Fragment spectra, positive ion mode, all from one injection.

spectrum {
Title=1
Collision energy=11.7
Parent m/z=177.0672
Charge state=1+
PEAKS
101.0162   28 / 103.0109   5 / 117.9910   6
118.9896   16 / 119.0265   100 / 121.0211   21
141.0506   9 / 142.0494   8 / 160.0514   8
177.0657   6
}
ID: Candidate ion formulas, none certain: C6H13N2O2S+ (score 0.08, explains 40%). Retention 23.0 min.

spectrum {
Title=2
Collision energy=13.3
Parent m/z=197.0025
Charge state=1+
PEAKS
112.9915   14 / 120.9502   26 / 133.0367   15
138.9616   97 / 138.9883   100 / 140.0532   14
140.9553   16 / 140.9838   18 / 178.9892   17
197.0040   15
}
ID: Not annotated. Retention 17.8 min.

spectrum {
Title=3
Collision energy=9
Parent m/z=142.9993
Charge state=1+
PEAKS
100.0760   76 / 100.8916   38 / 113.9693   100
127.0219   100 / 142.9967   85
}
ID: Reads as inorganic or metal-containing ion. A better scan would help confirm this. Retention 18.5 min.

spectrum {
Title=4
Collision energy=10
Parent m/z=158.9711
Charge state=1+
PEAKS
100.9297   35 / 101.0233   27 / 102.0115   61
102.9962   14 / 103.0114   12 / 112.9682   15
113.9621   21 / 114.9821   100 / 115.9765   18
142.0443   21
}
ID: Neutral losses: CO2 to 114.9821. Retention 17.6 min.

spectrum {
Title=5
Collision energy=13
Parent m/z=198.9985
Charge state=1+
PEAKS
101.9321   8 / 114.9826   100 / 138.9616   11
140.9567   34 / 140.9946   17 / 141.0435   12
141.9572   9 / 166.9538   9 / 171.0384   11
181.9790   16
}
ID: Tentative composition C4H8O7P+. A better scan would help confirm this. Much of the strong signal is not assigned to this ion. Retention 19.8 min.

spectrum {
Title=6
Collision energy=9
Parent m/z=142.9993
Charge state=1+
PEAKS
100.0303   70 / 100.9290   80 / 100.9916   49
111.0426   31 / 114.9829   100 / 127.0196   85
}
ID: Reads as inorganic or metal-containing ion. A better scan would help confirm this. Retention 22.1 min.

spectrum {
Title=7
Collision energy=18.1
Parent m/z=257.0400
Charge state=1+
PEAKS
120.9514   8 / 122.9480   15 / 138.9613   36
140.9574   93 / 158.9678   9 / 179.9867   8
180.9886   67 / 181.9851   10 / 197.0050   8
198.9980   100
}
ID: Candidate ion formulas, none certain: C7H14O8P+ (score 0.46, explains 48%). Retention 17.9 min.

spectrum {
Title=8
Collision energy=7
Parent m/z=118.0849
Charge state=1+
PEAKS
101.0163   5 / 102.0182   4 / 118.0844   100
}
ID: Tentative composition C5H12NO2+. Retention 17.6 min.

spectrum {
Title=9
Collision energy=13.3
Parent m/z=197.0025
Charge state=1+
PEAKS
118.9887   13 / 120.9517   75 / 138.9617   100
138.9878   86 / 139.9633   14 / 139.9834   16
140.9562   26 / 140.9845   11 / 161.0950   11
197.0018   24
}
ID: Reads as inorganic or metal-containing ion. Retention 17.5 min.

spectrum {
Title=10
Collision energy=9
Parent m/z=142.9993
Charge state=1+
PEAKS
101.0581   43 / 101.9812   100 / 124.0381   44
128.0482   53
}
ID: Reads as inorganic or metal-containing ion. A better scan would help confirm this. Retention 18.4 min.

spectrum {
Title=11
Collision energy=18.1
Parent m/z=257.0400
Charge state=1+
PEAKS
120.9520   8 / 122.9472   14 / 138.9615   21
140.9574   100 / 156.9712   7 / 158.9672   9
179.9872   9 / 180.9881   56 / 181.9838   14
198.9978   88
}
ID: Candidate ion formulas, none certain: C7H14O8P+ (score 0.55, explains 52%). Assuming C7H14O8P+: assigned ions: 198.9978 C4H8O7P+, 180.9881 C4H6O6P+, 158.9672 CH4O7P+, 140.9574 CH2O6P+, 122.9472 CO5P+. Retention 17.4 min.

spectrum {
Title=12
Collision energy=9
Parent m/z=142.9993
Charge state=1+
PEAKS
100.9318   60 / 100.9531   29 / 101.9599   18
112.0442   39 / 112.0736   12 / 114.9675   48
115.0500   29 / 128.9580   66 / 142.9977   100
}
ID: Neutral losses: C2H4 to 114.9675, C3H6 to 100.9531. Retention 18.0 min.

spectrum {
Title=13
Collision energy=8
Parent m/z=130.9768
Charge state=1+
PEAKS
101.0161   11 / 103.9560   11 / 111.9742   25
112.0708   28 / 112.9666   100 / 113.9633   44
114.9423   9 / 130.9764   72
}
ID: Reads as inorganic or metal-containing ion. Retention 17.6 min.

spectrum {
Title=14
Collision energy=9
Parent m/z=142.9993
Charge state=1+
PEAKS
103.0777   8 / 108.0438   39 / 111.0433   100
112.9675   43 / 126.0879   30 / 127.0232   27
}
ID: Unknown. Retention 17.7 min.

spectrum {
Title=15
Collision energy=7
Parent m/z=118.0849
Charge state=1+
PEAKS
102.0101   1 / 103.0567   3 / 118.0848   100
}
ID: Composition C5H12NO2+; not identified further. A better scan would help confirm this. Retention 18.5 min.

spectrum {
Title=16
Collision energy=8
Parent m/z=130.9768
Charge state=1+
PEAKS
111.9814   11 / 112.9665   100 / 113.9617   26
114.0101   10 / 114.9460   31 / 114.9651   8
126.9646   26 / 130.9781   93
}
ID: Reads as inorganic or metal-containing ion. Retention 17.8 min.

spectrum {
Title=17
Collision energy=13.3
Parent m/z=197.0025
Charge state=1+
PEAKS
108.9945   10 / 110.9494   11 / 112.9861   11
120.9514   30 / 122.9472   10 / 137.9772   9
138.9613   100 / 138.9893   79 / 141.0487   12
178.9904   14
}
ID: Reads as inorganic or metal-containing ion. A better scan would help confirm this. Retention 17.7 min.

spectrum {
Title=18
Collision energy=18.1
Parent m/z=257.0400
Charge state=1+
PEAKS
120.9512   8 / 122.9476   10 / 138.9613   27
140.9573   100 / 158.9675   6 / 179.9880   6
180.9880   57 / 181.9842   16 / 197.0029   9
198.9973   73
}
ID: Candidate ion formulas, none certain: C10H13N2O2S2+ (score 0.42, explains 71%). Retention 17.7 min.

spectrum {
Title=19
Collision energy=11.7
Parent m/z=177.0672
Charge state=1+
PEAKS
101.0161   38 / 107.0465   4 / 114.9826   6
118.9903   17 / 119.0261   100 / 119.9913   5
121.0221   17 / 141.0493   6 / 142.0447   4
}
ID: Candidate ion formulas, none certain: C6H13N2O2S+ (score 0.14, explains 42%). Retention 22.3 min.

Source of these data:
Organism or sample type: Homo sapiens
Acquired on: Agilent 6550 QTOF
Run details: method: RPLC positive mode; material: follicular fluid; fertility status: Control; sample source: Follicular fluid
Dataset: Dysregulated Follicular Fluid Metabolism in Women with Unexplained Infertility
